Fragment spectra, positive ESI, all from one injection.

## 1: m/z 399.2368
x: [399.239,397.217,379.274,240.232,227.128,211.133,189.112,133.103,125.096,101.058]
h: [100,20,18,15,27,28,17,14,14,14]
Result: Tentative composition C21H35O7+. Retention time: 290 s.

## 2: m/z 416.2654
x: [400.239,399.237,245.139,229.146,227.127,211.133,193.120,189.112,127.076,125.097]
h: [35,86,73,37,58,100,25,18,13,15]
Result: Tentative composition C21H38NO7+. This ion alone may not settle the call. Retention time: 287 s.
Fragment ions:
  m/z 399.237 C21H35O7+
  m/z 245.139 C12H21O5+
  m/z 227.127 C12H19O4+
  m/z 211.133 C12H19O3+
  m/z 189.112 C9H17O4+
  m/z 127.076 C7H11O2+

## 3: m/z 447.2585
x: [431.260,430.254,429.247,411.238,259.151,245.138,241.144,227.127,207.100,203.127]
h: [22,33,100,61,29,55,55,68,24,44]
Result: Tentative composition C22H39O9+. Retention time: 288 s.
Fragment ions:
  m/z 429.247 C22H37O8+
  m/z 411.238 C22H35O7+
  m/z 245.138 C12H21O5+
  m/z 241.144 C13H21O4+
  m/z 227.127 C12H19O4+
  m/z 207.100 C12H15O3+
  m/z 203.127 C10H19O4+

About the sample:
Source given for the study: Homo sapiens
Instrument: maXis
Preparation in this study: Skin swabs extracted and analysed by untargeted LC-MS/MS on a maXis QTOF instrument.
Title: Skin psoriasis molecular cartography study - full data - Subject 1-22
